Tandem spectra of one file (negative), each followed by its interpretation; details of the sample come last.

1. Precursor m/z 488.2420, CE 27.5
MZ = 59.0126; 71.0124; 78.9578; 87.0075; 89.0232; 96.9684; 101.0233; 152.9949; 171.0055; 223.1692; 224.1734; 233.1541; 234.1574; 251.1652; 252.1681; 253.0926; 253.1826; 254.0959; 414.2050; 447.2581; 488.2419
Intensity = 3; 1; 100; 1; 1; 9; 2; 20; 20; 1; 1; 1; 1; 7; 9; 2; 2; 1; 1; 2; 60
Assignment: Likely formula C23H40NO8P ([M-H]-, ion C23H39NO8P-).

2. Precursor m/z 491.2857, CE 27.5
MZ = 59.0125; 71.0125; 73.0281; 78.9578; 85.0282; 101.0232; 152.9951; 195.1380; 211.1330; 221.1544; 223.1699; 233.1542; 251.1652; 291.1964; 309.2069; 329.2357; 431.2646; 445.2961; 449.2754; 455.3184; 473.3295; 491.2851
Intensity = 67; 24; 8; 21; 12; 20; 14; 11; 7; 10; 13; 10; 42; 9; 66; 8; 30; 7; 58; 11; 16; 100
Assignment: Composition C24H43O10-; not identified further.

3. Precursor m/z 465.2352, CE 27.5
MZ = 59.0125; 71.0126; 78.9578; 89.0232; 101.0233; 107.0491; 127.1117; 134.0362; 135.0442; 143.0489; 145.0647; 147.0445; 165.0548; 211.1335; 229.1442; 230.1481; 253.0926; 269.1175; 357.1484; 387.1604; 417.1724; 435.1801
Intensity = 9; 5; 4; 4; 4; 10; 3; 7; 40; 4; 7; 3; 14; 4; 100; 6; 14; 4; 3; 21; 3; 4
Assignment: Ranked ion formulas (unconfirmed): C22H33N4O7- 0.08.

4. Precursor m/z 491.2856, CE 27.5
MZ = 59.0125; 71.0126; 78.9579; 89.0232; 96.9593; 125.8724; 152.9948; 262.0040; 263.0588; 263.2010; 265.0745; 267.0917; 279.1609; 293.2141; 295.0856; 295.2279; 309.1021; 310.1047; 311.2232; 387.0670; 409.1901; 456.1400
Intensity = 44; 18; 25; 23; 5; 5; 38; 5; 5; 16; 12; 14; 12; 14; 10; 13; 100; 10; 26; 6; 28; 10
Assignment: Tentative composition C24H43O10-. Some main peaks are unassigned, so the spectrum may be mixed.

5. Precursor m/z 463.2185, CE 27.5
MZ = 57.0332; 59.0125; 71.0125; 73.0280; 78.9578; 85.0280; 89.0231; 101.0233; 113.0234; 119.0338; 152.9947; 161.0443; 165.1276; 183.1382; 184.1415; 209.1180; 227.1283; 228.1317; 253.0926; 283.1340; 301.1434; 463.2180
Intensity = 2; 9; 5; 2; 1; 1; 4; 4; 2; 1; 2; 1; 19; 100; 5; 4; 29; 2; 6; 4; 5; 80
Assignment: Tentative composition C21H35O11-. This spectrum alone may not be enough to confirm it.

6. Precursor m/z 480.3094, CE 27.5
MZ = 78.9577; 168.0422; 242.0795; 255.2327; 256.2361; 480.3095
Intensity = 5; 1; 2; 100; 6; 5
label = -; -; -; C16H31O2-; -; C23H47NO7P- precursor
Assignment: Likely formula C23H48NO7P ([M-H]-, ion C23H47NO7P-).
Ranked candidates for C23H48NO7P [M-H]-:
CCCCCCCCCCCCCCCC(=O)OCC(O)COP(=O)(O)OCCN(C)C: 0.30
none of these: 0.70

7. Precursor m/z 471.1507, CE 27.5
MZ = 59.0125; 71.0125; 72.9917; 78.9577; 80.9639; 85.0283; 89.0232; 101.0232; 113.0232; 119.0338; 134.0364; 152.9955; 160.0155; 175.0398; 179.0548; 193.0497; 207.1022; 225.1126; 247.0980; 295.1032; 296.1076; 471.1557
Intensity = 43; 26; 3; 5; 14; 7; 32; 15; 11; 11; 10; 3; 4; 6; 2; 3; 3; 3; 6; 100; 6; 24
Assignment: Reads as metal adduct ion.

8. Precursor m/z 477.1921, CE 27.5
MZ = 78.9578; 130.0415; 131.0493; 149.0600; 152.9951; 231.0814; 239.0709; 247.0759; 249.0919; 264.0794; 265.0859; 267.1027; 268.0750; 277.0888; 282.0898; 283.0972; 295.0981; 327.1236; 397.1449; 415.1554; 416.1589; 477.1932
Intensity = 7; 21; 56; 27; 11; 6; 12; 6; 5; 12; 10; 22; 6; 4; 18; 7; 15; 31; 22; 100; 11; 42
label = -; -; -; -; -; C17H11O-; -; -; C17H13O2-; C17H12O3-•; -; C17H15O3-; -; C18H13O3-; C17H14O4-•; -; C18H15O4- (loss of C10H14O3); -; C26H21O4- (loss of C2H8O3); C26H23O5- (loss of C2H6O2); -; C28H29O7- precursor
Assignment: Tentative composition C28H29O7-.

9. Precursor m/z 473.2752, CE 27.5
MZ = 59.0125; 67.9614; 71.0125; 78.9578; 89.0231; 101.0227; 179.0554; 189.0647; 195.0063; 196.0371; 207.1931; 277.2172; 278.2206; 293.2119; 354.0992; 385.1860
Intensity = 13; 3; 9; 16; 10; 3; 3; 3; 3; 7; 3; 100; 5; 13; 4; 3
label = -; -; -; -; -; -; -; -; -; -; -; C18H29O2- (loss of C6H12O7); -; -; -; -
Assignment: Tentative composition C24H41O9-. This spectrum alone may not be enough to confirm it.

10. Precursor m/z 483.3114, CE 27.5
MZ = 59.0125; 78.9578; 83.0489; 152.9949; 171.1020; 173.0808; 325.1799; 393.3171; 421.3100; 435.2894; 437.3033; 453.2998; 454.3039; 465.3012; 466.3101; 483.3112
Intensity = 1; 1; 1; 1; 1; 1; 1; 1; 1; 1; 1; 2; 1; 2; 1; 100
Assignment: Composition C30H43O5-; not identified further.

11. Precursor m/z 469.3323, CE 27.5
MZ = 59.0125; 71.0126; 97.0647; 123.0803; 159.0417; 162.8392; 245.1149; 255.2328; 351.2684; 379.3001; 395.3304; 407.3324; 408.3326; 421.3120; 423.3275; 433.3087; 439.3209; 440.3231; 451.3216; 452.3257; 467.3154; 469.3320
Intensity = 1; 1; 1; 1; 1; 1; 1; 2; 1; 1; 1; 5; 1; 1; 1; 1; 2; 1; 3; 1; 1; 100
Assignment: Composition C30H45O4-; not identified further.

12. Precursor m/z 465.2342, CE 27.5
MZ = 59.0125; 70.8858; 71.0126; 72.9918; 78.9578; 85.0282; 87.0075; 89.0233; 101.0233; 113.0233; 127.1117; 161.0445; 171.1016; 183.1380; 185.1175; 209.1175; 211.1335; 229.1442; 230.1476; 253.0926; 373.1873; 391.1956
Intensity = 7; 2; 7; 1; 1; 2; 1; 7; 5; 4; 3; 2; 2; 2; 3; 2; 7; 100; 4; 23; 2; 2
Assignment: Composition C21H37O11-; not identified further.

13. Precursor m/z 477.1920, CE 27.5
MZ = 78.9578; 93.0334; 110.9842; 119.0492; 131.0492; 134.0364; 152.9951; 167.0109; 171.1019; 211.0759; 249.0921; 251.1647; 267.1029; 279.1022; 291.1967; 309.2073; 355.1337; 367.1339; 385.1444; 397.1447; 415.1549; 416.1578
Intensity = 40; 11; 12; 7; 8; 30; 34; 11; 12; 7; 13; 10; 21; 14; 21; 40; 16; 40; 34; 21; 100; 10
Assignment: Tentative composition C28H29O7-.

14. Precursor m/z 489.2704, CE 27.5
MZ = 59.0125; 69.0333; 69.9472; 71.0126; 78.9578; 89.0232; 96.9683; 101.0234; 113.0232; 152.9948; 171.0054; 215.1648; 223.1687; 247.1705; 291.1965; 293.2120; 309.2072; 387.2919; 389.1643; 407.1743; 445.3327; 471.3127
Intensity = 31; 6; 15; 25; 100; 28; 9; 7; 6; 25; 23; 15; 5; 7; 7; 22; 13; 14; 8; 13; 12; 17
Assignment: Tentative composition C24H41O10-. Some main peaks are unassigned, so the spectrum may be mixed.

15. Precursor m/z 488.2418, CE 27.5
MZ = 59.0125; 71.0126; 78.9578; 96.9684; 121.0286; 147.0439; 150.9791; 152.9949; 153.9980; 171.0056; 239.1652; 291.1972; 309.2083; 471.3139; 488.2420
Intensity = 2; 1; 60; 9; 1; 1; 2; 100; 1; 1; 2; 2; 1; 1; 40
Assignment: Likely formula C23H40NO8P ([M-H]-, ion C23H39NO8P-).

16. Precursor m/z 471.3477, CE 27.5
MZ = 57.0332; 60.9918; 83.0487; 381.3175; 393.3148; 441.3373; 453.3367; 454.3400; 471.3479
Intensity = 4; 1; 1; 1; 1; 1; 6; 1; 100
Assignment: Likely formula C30H48O4 ([M-H]-, ion C30H47O4-).

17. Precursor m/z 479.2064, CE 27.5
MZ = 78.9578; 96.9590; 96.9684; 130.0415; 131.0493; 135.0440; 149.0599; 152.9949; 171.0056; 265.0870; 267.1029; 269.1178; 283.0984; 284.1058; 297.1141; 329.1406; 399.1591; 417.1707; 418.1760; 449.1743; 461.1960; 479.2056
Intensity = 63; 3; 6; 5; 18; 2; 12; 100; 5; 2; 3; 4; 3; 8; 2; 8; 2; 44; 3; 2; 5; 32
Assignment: Tentative composition C21H36O10P-.

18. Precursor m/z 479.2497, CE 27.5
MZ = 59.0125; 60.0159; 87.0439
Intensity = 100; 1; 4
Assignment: Tentative composition C22H39O11-.

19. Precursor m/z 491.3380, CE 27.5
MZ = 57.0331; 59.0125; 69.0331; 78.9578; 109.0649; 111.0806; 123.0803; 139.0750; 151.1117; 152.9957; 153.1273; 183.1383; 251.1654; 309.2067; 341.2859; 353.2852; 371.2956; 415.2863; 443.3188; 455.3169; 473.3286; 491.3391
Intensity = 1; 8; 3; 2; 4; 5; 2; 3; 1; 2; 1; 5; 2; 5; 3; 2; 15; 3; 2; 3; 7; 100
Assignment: Tentative composition C29H47O6-.

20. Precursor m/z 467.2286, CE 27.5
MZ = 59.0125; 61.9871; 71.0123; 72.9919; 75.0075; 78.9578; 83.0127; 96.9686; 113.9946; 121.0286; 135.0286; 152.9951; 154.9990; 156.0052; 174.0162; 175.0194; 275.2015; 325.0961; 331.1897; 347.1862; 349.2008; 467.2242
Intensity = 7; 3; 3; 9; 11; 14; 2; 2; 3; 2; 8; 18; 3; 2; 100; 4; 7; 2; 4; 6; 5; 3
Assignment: Tentative composition C24H35O9-.

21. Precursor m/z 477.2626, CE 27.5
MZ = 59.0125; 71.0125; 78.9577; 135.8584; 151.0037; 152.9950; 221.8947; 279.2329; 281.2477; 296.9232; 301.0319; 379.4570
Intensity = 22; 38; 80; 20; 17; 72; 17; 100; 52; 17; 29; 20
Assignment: Likely formula C23H43O8P ([M-H]-, ion C23H42O8P-).

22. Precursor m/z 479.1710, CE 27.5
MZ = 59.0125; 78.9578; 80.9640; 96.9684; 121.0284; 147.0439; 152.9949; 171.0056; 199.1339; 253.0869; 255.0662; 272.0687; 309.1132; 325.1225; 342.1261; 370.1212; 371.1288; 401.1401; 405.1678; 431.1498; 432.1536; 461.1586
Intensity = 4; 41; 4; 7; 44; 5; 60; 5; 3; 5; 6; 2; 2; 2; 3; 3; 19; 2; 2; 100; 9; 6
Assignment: Tentative composition C27H27O8-.

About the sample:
Study organism: Cucurbita moschata
MS platform: Q Exactive
Dataset: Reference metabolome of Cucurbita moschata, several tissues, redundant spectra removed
